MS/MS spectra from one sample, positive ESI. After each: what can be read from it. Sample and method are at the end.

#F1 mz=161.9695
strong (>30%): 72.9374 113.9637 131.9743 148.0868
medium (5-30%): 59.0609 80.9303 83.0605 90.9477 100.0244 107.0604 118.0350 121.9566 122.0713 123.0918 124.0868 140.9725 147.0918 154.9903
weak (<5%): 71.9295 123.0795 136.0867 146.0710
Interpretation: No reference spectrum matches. No confident formula. Observed at 840 s.

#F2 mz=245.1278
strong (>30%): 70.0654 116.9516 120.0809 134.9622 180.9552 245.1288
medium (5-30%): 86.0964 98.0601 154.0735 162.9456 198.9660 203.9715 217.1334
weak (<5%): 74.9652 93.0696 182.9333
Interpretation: Likely formula C14H16N2O2 ([M+H]+, ion C14H17N2O2+). Observed at 841 s.

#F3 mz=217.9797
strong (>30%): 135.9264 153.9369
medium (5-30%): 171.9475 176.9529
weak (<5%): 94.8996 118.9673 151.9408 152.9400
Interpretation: Likely inorganic or metal-containing ion. Observed at 842 s.

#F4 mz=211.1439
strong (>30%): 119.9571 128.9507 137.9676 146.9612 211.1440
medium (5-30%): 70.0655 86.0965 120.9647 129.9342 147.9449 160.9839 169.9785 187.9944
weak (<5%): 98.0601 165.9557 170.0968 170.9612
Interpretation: Best ion formula, uncertain: C11H19N2O2+. Much of the strong signal is not assigned to this ion. Observed at 842 s.

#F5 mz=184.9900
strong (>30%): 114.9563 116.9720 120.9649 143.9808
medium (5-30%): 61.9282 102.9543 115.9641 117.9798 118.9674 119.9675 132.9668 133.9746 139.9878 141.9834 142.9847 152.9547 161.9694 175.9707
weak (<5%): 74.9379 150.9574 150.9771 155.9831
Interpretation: Likely inorganic or metal-containing ion. Observed at 842 s.

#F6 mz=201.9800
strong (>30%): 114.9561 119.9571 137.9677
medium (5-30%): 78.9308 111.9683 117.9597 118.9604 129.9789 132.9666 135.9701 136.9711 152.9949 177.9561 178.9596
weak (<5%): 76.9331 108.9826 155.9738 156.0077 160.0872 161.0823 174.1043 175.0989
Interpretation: Likely inorganic or metal-containing ion. Observed at 844 s.

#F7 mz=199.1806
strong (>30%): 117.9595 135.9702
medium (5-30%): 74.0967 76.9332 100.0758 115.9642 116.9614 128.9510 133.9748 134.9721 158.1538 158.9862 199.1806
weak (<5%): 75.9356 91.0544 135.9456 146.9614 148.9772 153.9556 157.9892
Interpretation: Best ion formula, uncertain: C11H23N2O+. Much of the strong signal is not assigned to this ion. Observed at 845 s.

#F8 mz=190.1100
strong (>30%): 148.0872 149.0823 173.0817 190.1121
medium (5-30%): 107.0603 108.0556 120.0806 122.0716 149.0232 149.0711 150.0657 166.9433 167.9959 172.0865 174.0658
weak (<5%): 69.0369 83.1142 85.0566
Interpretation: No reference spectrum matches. No confident formula. By mass alone: 149.0823 C7H9N4+, 120.0806 C8H10N+, 108.0556 C5H6N3+, 107.0603 C6H7N2+. Commonly read as 120.0806 (phenylalanine immonium), though other structures fit. Observed at 846 s.

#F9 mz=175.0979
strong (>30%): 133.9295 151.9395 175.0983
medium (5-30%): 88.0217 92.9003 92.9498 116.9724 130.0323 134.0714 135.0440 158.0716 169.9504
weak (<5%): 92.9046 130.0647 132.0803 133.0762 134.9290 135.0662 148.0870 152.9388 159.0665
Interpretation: Best ion formula, uncertain: C9H11N4+. This spectrum alone may not be enough to confirm it. Much of the strong signal is not assigned to this ion. Observed at 847 s.

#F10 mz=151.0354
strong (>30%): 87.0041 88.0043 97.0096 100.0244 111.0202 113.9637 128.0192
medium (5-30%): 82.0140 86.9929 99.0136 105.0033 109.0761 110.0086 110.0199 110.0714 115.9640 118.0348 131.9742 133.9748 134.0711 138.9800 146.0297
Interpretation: Probably not a sample metabolite as such: magnesium adduct ion, MgC5H7N2O2+. This scan alone may not settle the call. Observed at 848 s.

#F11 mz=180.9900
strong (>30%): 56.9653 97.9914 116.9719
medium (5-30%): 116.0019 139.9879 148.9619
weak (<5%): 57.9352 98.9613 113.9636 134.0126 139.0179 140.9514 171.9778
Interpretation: Likely inorganic or metal-containing ion. Observed at 849 s.

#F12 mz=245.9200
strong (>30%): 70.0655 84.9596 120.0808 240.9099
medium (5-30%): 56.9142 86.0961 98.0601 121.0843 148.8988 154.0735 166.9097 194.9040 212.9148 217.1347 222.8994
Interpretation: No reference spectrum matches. No confident formula. Observed at 856 s.

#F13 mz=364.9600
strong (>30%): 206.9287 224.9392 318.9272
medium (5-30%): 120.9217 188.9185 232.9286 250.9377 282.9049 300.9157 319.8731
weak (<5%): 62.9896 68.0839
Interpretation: Likely inorganic or metal-containing ion. Observed at 856 s.

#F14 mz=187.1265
strong (>30%): 88.0217 [C3H6NS+] 187.1258 [C9H19N2S+ (precursor)]
medium (5-30%): 55.9348 64.9551 83.0857 [C6H11+] 104.9078 116.9516 118.9673 134.9624 146.0601 162.9532
weak (<5%): 81.0338
Interpretation: [M+H]+ of C9H18N2S; best candidate, uncertain: 3-cyclohexyl-1,1-dimethylthiourea, CN(C)C(=S)NC1CCCCC1. This scan alone may not settle the call. Observed at 862 s.
Candidates for C9H18N2S [M+H]+, with the chance of each: 3-cyclohexyl-1,1-dimethylthiourea, CN(C)C(=S)NC1CCCCC1: 0.57 | something else: 0.43

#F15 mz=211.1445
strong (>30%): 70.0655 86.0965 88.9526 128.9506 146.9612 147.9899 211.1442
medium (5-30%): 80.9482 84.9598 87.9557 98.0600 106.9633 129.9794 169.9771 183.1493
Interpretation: Composition C11H19N2O2+; not identified further. Much of the strong signal is not assigned to this ion. Observed at 873 s.

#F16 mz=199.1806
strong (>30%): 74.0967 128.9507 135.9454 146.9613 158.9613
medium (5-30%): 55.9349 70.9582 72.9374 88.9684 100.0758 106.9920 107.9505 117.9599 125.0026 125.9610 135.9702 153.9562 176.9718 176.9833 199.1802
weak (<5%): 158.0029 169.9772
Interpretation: Likely formula C11H22N2O ([M+H]+, ion C11H23N2O+). Much of the strong signal is not assigned to this ion. Observed at 880 s.

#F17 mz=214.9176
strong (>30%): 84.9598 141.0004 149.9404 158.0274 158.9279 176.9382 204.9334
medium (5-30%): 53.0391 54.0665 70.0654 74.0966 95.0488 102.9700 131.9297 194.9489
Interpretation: Likely inorganic or metal-containing ion. Observed at 911 s.

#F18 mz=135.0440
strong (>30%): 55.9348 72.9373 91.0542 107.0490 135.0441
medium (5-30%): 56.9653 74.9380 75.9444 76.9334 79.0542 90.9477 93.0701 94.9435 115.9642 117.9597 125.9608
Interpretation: Composition C8H7O2+; not identified further. Observed at 914 s.

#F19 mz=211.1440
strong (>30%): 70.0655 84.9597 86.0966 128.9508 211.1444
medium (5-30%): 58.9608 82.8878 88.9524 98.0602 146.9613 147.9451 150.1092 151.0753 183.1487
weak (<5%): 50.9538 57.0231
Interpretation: Composition C11H19N2O2+; not identified further. Observed at 933 s.

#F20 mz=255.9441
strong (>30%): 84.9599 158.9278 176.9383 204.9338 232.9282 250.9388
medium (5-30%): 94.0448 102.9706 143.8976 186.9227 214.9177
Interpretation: Likely inorganic or metal-containing ion. Observed at 947 s.

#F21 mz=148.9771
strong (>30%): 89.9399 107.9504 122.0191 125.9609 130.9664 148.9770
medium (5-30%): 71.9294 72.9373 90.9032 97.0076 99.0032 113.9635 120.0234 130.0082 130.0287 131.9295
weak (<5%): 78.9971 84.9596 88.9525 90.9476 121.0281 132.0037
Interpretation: Likely inorganic or metal-containing ion. Observed at 958 s.

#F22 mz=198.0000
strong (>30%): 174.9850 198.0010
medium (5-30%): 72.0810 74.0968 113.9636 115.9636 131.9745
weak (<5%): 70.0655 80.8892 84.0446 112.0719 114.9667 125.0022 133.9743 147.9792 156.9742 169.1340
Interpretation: Likely inorganic or metal-containing ion. Observed at 959 s.

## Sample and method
Mass spectrometer: Q Exactive
Sample: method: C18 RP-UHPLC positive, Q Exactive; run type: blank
Dataset: cheese cultures - Jan 2018
Keywords: cheese, bacteria, fungi, untargeted
